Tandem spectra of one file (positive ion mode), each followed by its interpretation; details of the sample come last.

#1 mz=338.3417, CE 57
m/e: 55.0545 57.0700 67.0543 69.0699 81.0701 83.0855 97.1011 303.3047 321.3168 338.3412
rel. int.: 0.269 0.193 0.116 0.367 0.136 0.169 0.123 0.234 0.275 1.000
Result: A weak lead: FA 22:1 amide, C22H43NO, [M+H]+. (p = 0.55). Observed at 61 s.
Peaks:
- 55.0545: C4H7+
- 57.0700: C4H9+
- 67.0543: C5H7+
- 69.0699: C5H9+
- 81.0701: C6H9+
- 83.0855: C6H11+
- 97.1011: C7H13+
- 303.3047: C22H39+ (loss of H2O + NH3)
- 338.3412: C22H44NO+ precursor

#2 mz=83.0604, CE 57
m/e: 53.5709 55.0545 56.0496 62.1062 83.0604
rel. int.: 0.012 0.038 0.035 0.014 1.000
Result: Ion C4H7N2+, likely [M+H]+ of C4H6N2; structure open. Observed at 70 s.

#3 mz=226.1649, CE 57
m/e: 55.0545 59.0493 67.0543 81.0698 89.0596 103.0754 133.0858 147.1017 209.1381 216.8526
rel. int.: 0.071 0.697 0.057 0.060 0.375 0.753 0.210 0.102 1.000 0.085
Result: Tentatively COCCOCCOCCOCCO or a related isomer (C9H20O5, [M+NH4]+). (p = 0.52). Observed at 74 s.
Candidates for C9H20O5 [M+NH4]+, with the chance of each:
- COCCOCCOCCOCCO: 34%
- not listed: 66%
Peaks:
- 55.0545: C4H7+ (loss of C5H17NO5)
- 59.0493: C3H7O+ (loss of C6H17NO4)
- 67.0543: C5H7+ (loss of C4H17NO5)
- 81.0698: C6H9+ (loss of C3H15NO5)
- 89.0596: C4H9O2+ (loss of C5H15NO3)
- 103.0754: C5H11O2+ (loss of C4H13NO3)
- 133.0858: C6H13O3+ (loss of C3H11NO2)
- 147.1017: C7H15O3+ (loss of C2H9NO2)
- 209.1381: C9H21O5+ (loss of NH3)

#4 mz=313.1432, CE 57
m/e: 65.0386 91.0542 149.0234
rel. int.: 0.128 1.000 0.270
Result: Likely Benzyl butyl phthalate, CCCCOC(=O)c1ccccc1C(=O)OCc1ccccc1 or a close isomer (C19H20O4, [M+H]+). (p = 0.85). Observed at 65 s.
Candidates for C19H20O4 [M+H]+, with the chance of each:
- Benzyl butyl phthalate, CCCCOC(=O)c1ccccc1C(=O)OCc1ccccc1: 85%
- not listed: 15%
Peaks:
- 65.0386: C5H5+
- 91.0542: C7H7+
- 149.0234: C8H5O3+ (loss of C11H16O)

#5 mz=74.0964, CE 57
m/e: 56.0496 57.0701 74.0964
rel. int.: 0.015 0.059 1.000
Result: The ion is C4H12N+. Class: Organonitrogen compounds. (p = 1.00). Observed at 67 s.
Peaks:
- 57.0701: C4H9+ (loss of NH3)
- 74.0964: C4H12N+ precursor

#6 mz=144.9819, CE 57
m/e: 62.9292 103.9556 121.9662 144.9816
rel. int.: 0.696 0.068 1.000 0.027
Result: Likely inorganic or metal-containing ion. (p = 0.80). Observed at 61 s.

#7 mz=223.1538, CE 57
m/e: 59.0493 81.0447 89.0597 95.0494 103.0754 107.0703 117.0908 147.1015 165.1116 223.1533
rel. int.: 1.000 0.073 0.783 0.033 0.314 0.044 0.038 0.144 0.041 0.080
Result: Likely Tetraglyme, COCCOCCOCCOCCOC or a close isomer (C10H22O5, [M+H]+). (p = 0.72). Observed at 77 s.
Candidates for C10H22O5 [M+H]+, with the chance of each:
- Tetraglyme, COCCOCCOCCOCCOC: 39%
- CC(O)COC(C)COCCOCCO (in silico): 4%
- not listed: 57%
Peaks:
- 59.0493: C3H7O+ (loss of C7H16O4)
- 89.0597: C4H9O2+ (loss of C6H14O3)
- 103.0754: C5H11O2+ (loss of C5H12O3)
- 107.0703: C4H11O3+ (loss of C6H12O2)
- 147.1015: C7H15O3+ (loss of C3H8O2)
- 165.1116: C7H17O4+ (loss of C3H6O)
- 223.1533: C10H23O5+ precursor

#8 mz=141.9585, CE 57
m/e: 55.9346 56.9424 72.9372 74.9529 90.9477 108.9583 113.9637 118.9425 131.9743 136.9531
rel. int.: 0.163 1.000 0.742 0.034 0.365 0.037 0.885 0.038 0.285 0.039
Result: Likely inorganic or metal-containing ion. (p = 0.80). Observed at 51 s.

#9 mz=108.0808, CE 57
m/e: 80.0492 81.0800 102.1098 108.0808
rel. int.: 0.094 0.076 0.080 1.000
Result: Ion C7H10N+, likely [M+H]+ of C7H9N; structure open. Observed at 71 s.

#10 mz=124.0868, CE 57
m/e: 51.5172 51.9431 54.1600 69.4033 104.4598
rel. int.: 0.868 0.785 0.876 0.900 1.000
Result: The ion is C6H10N3+. A better scan would help confirm this. Much of the strong signal is not assigned to this ion. Observed at 51 s.

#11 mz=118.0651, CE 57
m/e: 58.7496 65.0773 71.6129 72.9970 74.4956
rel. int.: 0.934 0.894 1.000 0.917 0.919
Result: The ion is C8H8N+. A better scan would help confirm this. Much of the strong signal is not assigned to this ion. Observed at 62 s.

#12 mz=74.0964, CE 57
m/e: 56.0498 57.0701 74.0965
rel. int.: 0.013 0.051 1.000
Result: The ion is C4H12N+. Class: Organonitrogen compounds. (p = 1.00). Observed at 72 s.
Peaks:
- 57.0701: C4H9+ (loss of NH3)
- 74.0965: C4H12N+ precursor

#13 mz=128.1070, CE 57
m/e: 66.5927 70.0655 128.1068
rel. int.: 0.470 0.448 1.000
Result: The ion is C7H14NO+. A better scan would help confirm this. Observed at 71 s.

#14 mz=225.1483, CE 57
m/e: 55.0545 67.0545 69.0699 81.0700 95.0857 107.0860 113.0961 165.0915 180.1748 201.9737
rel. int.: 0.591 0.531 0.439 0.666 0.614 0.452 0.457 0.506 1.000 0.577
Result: Ion C13H21O3+, likely [M+H]+ of C13H20O3; structure open. (p = 0.83) The spectrum may be mixed. Observed at 64 s.
Peaks:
- 55.0545: C4H7+ (loss of C9H14O3)
- 67.0545: C5H7+ (loss of C8H14O3)
- 69.0699: C5H9+ (loss of C8H12O3)
- 81.0700: C6H9+ (loss of C7H12O3)
- 95.0857: C7H11+ (loss of C6H10O3)
- 107.0860: C8H11+ (loss of C5H10O3)
- 113.0961: C7H13O+ (loss of C6H8O2)
- 165.0915: C10H13O2+ (loss of C3H8O)

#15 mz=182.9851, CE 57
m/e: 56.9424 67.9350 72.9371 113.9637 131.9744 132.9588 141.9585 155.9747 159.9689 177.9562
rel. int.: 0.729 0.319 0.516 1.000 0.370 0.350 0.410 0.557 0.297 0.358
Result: Likely inorganic or metal-containing ion. (p = 0.80) The spectrum may be mixed. Observed at 62 s.

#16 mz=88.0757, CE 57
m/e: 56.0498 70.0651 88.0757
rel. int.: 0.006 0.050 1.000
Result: Ion C4H10NO+, likely [M+H]+ of C4H9NO; structure open. A better scan would help confirm this. (p = 0.86). Observed at 74 s.
Candidates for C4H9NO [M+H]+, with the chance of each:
- 3-aminobutan-2-one, CC(=O)C(C)N: 12%
- Isobutyramide, CC(C)C(N)=O: 5%
- not listed: 83%
Peaks:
- 56.0498: C3H6N+ (loss of CH4O)
- 70.0651: C4H8N+ (loss of H2O)
- 88.0757: C4H10NO+ precursor

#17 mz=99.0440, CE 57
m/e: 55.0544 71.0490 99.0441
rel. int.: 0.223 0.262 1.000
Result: The ion is C5H7O2+. A better scan would help confirm this. (p = 0.97) The spectrum may be mixed. Observed at 62 s.
Candidates, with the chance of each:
- 1-methyl-2-oxocyclopropane-1-carbaldehyde, CC1(C=O)CC1=O as [M+H]+: 11%
- 3-ethenyl-3-methyloxiran-2-one, C=CC1(C)OC1=O as [M+H]+: 5%
- Levulinic acid, CC(=O)CCC(=O)O as [M+H-H2O]+: 3%
- not listed: 81%
Peaks:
- 55.0544: C4H7+ (loss of CO2)
- 71.0490: C4H7O+ (loss of CO)
- 99.0441: C5H7O2+ precursor

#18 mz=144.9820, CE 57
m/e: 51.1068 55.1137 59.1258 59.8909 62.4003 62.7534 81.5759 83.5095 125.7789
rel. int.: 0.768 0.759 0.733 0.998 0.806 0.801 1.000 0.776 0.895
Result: Likely inorganic or metal-containing ion. A better scan would help confirm this. (p = 0.71). Observed at 51 s.

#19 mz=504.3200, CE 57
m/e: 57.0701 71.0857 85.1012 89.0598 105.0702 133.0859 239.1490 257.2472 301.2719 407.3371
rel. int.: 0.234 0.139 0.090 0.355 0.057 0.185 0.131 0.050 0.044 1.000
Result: Likely C12-alkyl-5-ethoxy-sulfate, CCCCCCCCCCCCOCCOCCOCCOCCOCCOS(=O)(=O)O or a close isomer (C22H46O9S, [M+NH4]+). Class: Organic sulfuric acids and derivatives. (p = 0.71). Observed at 75 s.
Candidates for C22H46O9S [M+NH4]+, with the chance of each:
- C12-alkyl-5-ethoxy-sulfate, CCCCCCCCCCCCOCCOCCOCCOCCOCCOS(=O)(=O)O: 71%
- not listed: 29%
Peaks:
- 57.0701: C4H9+
- 71.0857: C5H11+
- 85.1012: C6H13+
- 89.0598: C4H9O2+
- 105.0702: C8H9+
- 133.0859: C6H13O3+
- 239.1490: C10H23O6+
- 257.2472: C16H33O2+
- 407.3371: C22H47O6+ (loss of H3NO3S)

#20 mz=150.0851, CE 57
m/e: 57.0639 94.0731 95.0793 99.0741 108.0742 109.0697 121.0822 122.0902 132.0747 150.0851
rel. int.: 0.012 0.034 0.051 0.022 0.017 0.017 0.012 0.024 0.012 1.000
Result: Precursor loses H2O to 132.0747, CO to 122.0902, C2H2O to 108.0742. No confident formula. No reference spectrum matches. Observed at 83 s.

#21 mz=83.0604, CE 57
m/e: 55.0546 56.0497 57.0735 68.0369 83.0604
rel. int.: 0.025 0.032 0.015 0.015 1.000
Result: Ion C4H7N2+, likely [M+H]+ of C4H6N2; structure open. (p = 0.85). Observed at 78 s.
Candidates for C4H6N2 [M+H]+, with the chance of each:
- Fomepizole, Cc1cn[nH]c1: 18%
- 1-Methylimidazole, Cn1ccnc1: 10%
- 4-methylimidazole, Cc1cnc[nH]1: 9%
- not listed: 63%
Peaks:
- 56.0497: C3H6N+ (loss of HCN)
- 83.0604: C4H7N2+ precursor

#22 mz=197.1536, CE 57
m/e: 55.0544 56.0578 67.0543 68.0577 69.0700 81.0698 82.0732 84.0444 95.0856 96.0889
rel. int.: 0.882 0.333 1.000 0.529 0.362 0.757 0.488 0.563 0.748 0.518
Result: Fragments with one fitting formula: 95.0856 C7H11+, 81.0698 C6H9+, 69.0700 C5H9+, 67.0543 C5H7+, 55.0544 C4H7+. No confident formula. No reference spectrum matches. The spectrum may be mixed. Observed at 63 s.

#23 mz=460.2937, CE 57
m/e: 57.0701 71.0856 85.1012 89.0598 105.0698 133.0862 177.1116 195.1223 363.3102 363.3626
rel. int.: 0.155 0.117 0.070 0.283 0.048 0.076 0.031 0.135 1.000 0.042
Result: Tentatively CCCCCCCCCCCCOCCOCCOCCOCCOS(=O)(=O)O or a related isomer (C20H42O8S, [M+NH4]+). Class: Organic sulfuric acids and derivatives. (p = 0.67). Observed at 73 s.
Candidates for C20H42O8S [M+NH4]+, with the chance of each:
- CCCCCCCCCCCCOCCOCCOCCOCCOS(=O)(=O)O: 67%
- not listed: 33%
Peaks:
- 57.0701: C4H9+
- 71.0856: C5H11+
- 85.1012: C6H13+
- 89.0598: C4H9O2+
- 105.0698: C8H9+
- 133.0862: C6H13O3+
- 195.1223: C8H19O5+
- 363.3102: C20H43O5+ (loss of H3NO3S)

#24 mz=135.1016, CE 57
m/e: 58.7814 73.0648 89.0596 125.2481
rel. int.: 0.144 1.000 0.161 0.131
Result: Likely 2-(2-Ethoxyethoxy)ethanol, CCOCCOCCO (C6H14O3, [M+H]+). (p = 0.80). Observed at 68 s.
Candidates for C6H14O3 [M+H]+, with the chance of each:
- 2-(2-Ethoxyethoxy)ethanol, CCOCCOCCO: 80%
- not listed: 20%
Peaks:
- 73.0648: C4H9O+ (piece *CCOCC)
- 89.0596: C4H9O2+ (loss of C2H6O)

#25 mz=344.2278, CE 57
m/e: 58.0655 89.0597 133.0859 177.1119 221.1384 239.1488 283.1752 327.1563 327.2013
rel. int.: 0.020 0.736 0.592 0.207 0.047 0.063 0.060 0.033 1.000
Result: Likely heptaethylene glycol, OCCOCCOCCOCCOCCOCCOCCO (C14H30O8, [M+NH4]+). (p = 0.71). Observed at 83 s.
Candidates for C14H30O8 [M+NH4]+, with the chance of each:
- heptaethylene glycol, OCCOCCOCCOCCOCCOCCOCCO: 71%
- not listed: 29%
Peaks:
- 89.0597: C4H9O2+ (piece *CCOCCO)
- 133.0859: C6H13O3+ (piece *CCOCCOCCO)
- 177.1119: C8H17O4+ (piece *CCOCCOCCOCCO)
- 239.1488: C10H23O6+ (piece *OCCOCCOCCOCCOCCO)
- 283.1752: C12H27O7+ (piece *OCCOCCOCCOCCOCCOCCO)
- 327.2013: C14H31O8+ (loss of NH3)

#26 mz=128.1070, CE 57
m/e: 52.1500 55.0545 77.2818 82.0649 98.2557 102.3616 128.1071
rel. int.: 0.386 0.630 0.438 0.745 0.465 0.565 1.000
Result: The ion is C7H14NO+. A better scan would help confirm this. Observed at 66 s.

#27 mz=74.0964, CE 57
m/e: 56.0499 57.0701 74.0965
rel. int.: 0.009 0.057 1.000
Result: The ion is C4H12N+. May be an in-source fragment. (p = 1.00). Observed at 76 s.
Peaks:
- 57.0701: C4H9+ (loss of NH3)
- 74.0965: C4H12N+ precursor

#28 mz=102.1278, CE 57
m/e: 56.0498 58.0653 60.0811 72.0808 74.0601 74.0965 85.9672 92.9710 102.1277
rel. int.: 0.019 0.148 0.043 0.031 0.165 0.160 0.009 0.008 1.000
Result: The ion is C6H16N+. (p = 1.00). Observed at 64 s.
Peaks:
- 58.0653: C3H8N+ (loss of C3H8)
- 60.0811: C3H10N+ (loss of C3H6)
- 72.0808: C4H10N+ (loss of C2H6)
- 74.0965: C4H12N+ (loss of C2H4)
- 102.1277: C6H16N+ precursor

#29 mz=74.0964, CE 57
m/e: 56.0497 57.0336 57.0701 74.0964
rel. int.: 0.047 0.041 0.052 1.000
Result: The ion is C4H12N+. May be an in-source fragment. Observed at 81 s.

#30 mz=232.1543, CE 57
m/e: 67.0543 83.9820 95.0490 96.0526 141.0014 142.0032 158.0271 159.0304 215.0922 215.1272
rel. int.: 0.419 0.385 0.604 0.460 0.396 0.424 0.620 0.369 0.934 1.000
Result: Best ion formula, uncertain: C11H22NO4+. Much of the strong signal is not assigned to this ion. The spectrum may be mixed. Observed at 67 s.

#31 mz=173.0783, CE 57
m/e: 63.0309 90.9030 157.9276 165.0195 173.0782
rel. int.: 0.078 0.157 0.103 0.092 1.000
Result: Likely inorganic or metal-containing ion. A better scan would help confirm this. (p = 0.78). Observed at 84 s.

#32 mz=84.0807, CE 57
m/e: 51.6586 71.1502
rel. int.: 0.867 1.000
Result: Best ion formula, uncertain: C5H10N+. A better scan would help confirm this. Much of the strong signal is not assigned to this ion. Observed at 51 s.

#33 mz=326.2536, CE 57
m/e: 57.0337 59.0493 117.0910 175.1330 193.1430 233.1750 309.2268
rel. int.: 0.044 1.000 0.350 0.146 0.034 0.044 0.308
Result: Likely PPG (5), CC(O)COC(C)COC(C)COC(C)COC(C)CO (C15H32O6, [M+NH4]+). (p = 0.71). Observed at 66 s.
Candidates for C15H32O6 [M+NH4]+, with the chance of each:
- PPG (5), CC(O)COC(C)COC(C)COC(C)COC(C)CO: 71%
- OCCCOCCCOCCCOCCCOCCCO: 9%
- CC(O)COCC(C)OC(C)COCC(C)OC(C)CO: 3%
- not listed: 17%
Peaks:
- 57.0337: C3H5O+
- 59.0493: C3H7O+
- 117.0910: C6H13O2+
- 175.1330: C9H19O3+ (loss of C6H17NO3)
- 233.1750: C12H25O4+ (loss of C3H11NO2)
- 309.2268: C15H33O6+ (loss of NH3)

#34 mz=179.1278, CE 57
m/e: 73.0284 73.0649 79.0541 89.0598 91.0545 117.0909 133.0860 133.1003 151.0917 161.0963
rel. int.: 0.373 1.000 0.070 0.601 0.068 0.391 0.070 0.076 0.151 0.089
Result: [M+H]+ of C8H18O4; best candidate, uncertain: 2-[2-(2-Ethoxyethoxy)ethoxy]ethanol, CCOCCOCCOCCO. Class: Organooxygen compounds. (p = 0.59). Observed at 70 s.
Candidates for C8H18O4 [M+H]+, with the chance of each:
- 2-[2-(2-Ethoxyethoxy)ethoxy]ethanol, CCOCCOCCOCCO: 59%
- not listed: 41%
Peaks:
- 73.0284: C3H5O2+ (loss of C5H14O2)
- 73.0649: C4H9O+ (loss of C4H10O3)
- 79.0541: C6H7+ (loss of C2H12O4)
- 89.0598: C4H9O2+ (loss of C4H10O2)
- 91.0545: C7H7+ (loss of CH12O4)
- 117.0909: C6H13O2+ (loss of C2H6O2)
- 133.0860: C6H13O3+ (loss of C2H6O)

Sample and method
MS platform: Thermo Q Exactive HF hybrid Orbitrap
Run type: blank
Project: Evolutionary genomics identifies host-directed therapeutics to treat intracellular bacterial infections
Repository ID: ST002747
